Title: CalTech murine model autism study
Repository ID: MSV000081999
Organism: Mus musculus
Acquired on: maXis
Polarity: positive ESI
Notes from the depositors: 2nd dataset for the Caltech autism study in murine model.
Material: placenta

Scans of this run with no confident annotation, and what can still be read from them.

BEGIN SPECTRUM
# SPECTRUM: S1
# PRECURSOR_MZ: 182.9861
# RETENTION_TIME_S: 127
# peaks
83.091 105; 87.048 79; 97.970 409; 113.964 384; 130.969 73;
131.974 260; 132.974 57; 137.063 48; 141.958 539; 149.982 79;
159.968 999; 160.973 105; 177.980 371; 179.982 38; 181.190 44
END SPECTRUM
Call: Reads as inorganic or metal-containing ion.

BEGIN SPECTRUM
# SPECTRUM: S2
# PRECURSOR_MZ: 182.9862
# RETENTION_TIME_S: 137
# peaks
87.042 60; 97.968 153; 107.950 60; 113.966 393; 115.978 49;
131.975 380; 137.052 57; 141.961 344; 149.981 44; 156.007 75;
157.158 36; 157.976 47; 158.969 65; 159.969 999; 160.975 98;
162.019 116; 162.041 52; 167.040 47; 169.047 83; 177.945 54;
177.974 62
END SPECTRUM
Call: Reads as inorganic or metal-containing ion.

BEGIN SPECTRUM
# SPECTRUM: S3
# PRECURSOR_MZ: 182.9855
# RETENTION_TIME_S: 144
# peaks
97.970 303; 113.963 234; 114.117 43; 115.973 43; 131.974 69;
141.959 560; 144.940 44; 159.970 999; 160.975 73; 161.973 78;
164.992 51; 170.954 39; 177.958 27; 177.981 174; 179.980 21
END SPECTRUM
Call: Reads as inorganic or metal-containing ion.

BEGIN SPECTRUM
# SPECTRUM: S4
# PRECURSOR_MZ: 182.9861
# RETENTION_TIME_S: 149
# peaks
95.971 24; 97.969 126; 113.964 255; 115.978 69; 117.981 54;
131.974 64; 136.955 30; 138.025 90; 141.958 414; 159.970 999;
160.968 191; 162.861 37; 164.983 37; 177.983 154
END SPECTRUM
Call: Reads as inorganic or metal-containing ion.

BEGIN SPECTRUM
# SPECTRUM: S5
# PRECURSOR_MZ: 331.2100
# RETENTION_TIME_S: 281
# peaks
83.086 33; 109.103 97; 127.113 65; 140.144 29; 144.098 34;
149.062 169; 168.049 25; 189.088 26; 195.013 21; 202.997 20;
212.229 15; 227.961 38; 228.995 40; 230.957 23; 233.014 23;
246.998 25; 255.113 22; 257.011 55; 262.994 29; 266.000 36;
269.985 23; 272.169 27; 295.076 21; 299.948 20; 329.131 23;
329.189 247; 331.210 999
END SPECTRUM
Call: Not annotated.

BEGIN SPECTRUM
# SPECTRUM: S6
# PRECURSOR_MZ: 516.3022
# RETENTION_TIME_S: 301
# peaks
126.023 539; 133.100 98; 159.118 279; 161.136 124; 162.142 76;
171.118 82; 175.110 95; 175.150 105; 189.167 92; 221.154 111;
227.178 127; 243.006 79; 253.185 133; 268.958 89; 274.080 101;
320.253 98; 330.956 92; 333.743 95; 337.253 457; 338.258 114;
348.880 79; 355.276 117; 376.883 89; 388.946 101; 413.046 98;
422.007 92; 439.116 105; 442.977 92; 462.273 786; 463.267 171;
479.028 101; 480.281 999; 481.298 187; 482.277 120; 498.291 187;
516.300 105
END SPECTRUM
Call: The ion is C26H46NO7S+. A better scan would help confirm this.

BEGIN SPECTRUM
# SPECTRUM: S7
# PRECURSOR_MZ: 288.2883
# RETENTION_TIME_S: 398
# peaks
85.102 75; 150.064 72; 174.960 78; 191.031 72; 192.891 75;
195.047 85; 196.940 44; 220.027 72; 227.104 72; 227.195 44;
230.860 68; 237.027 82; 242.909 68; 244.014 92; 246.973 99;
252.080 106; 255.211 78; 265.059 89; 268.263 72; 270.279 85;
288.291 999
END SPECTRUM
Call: Ion formula probably C17H38NO2+. A better scan would help confirm this.

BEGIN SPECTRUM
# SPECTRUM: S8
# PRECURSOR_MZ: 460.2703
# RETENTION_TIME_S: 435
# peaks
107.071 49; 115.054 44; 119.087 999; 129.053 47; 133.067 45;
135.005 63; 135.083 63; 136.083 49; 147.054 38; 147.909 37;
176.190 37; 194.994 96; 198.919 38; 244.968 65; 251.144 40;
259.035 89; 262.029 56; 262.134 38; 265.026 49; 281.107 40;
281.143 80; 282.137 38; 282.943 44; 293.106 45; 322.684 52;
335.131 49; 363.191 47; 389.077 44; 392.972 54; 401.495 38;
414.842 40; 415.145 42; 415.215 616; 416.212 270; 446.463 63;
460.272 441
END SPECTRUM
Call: Ion formula probably C26H38NO6+. A better scan would help confirm this.
Fragment ions: 115.054 = C9H7+ | 119.087 = C9H11+ | 251.144 = C18H19O+ | 460.272 = C26H38NO6+ precursor

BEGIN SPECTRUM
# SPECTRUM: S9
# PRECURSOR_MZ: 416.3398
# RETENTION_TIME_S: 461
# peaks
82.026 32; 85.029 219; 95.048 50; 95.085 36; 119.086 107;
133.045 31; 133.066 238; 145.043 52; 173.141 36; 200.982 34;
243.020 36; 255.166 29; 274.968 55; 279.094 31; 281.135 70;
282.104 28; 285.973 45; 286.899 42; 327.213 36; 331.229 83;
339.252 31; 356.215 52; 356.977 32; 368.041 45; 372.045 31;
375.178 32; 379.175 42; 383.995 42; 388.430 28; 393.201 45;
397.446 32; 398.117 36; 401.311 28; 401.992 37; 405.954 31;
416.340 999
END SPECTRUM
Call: Ion formula probably C23H46NO5+. A better scan would help confirm this.

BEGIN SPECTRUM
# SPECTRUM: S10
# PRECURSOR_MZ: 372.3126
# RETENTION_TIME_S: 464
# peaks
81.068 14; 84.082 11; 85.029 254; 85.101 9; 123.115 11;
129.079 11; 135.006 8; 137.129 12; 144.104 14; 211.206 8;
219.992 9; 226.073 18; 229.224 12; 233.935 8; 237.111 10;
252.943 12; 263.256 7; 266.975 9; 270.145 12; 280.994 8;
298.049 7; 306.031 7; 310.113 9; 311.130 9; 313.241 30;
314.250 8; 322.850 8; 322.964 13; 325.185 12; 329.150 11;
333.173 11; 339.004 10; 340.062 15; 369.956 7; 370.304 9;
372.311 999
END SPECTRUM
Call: Ion formula probably C21H42NO4+. Likely class: Fatty Acyls.
Fragment ions: 81.068 = C6H9+ | 85.029 = C4H5O2+ | 123.115 = C9H15+ | 372.311 = C21H42NO4+ precursor

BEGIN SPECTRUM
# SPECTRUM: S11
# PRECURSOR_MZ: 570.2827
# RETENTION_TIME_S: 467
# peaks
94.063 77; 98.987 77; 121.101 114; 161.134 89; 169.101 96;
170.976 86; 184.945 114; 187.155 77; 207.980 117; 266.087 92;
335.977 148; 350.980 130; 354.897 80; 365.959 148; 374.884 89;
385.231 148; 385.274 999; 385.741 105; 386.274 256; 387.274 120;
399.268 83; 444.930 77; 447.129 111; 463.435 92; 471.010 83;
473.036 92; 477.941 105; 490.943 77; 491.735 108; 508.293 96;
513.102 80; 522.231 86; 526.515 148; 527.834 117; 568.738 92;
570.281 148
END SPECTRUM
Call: Ion formula probably C28H45NO9P+. Likely class: Glycerophospholipids.
Fragment ions: 121.101 = C9H13+ | 169.101 = C13H13+ | 387.274 = C21H39O6+ | 570.281 = C28H45NO9P+ precursor

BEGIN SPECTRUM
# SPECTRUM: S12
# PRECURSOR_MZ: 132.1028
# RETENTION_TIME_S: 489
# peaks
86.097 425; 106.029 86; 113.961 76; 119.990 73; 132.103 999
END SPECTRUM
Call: C6H14NO2+; most likely C6H13NO2 as [M+H]+. No structure assigned.
Ranked candidates for C6H13NO2 [M+H]+: 30% Leucine, CC(C)CC(N)C(=O)O | 70% something else
Fragment ions: 86.097 = C5H12N+ | 132.103 = C6H14NO2+ precursor

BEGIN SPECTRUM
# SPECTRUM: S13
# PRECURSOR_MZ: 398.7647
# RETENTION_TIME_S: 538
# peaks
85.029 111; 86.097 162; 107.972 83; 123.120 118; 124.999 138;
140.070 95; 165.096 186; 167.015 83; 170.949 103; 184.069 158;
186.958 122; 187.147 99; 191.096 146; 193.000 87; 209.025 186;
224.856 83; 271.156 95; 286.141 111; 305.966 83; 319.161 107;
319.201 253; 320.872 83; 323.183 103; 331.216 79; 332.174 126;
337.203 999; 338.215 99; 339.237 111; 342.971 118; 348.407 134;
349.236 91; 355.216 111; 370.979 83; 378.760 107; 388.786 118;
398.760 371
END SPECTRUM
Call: Losses from the precursor: HF to 378.760.

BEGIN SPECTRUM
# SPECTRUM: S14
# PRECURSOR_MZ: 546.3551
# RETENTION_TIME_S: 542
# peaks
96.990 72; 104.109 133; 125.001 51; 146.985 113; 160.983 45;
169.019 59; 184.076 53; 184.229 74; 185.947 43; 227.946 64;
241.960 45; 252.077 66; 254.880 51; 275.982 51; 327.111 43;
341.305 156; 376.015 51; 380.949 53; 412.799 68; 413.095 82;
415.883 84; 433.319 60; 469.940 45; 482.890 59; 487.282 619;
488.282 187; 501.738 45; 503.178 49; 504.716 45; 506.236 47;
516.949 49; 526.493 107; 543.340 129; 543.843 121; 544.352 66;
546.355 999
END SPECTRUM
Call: Tentatively the lipid LPC 18:0 (C26H54NO7P, [M+Na]+).

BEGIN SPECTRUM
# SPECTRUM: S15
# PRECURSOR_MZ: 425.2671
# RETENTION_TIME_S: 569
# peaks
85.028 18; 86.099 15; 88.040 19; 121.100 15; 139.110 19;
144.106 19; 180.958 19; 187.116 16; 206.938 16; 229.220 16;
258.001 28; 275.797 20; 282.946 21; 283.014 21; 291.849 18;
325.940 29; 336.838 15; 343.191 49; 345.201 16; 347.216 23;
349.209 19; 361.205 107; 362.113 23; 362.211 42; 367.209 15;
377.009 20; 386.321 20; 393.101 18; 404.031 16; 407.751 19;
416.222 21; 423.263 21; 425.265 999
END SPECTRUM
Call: Ion formula probably C25H38NaO4+. Another ion of the same compound would help confirm this.

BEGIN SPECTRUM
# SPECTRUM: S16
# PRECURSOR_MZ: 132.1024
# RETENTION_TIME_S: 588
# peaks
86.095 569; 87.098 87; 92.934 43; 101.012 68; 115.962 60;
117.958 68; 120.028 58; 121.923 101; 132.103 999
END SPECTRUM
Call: C6H14NO2+; most likely C6H13NO2 as [M+H]+. No structure assigned. Likely class: Carboxylic acids and derivatives. A better scan would help confirm this.
Ranked candidates for C6H13NO2 [M+H]+: 47% Leucine, CC(C)CC(N)C(=O)O | 6% Isoleucine, CCC(C)C(N)C(=O)O | 47% something else
Fragment ions: 86.095 = C5H12N+ | 132.103 = C6H14NO2+ precursor
